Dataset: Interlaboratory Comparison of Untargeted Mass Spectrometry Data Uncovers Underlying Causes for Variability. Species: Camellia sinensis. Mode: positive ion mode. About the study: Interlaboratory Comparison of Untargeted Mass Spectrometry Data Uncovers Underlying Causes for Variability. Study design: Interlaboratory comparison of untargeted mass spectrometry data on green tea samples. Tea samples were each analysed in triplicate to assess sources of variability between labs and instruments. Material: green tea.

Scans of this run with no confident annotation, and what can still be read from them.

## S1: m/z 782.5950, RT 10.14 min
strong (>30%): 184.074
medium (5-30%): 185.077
Ion formula probably C45H83NO7P+.

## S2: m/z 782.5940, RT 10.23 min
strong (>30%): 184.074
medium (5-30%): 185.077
Ion formula probably C45H83NO7P+. The selected precursor is its M+2 isotope peak.

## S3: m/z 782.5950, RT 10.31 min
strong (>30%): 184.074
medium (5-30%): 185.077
Ion formula probably C43H86NNaO7P+. Another ion of the same compound would help confirm this.

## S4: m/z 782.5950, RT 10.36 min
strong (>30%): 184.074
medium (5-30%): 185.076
Ion formula probably C43H86NNaO7P+. Another ion of the same compound would help confirm this.

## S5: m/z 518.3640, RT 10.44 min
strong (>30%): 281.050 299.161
Reads as siloxane background ion. A better scan would help confirm this.

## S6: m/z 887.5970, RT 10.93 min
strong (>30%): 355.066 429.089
Reads as siloxane background ion.

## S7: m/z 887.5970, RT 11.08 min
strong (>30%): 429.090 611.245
Reads as siloxane background ion.

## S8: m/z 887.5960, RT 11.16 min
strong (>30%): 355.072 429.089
Reads as siloxane background ion.

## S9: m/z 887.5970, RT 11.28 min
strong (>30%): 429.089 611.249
Reads as siloxane background ion.

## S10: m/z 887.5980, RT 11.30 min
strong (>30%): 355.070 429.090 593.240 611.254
Reads as siloxane background ion.

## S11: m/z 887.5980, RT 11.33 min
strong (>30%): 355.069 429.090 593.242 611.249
Reads as siloxane background ion.

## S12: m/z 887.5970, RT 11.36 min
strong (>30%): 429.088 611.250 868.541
Reads as siloxane background ion. A better scan would help confirm this.

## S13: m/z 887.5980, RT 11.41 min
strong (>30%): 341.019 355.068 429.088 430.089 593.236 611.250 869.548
Reads as siloxane background ion.

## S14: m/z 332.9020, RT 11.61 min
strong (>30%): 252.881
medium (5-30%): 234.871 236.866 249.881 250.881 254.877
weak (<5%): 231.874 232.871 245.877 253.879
Reads as inorganic or metal-containing ion.

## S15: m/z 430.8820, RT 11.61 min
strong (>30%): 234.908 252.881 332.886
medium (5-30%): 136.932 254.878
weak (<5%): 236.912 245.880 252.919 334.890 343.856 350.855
Reads as inorganic or metal-containing ion.
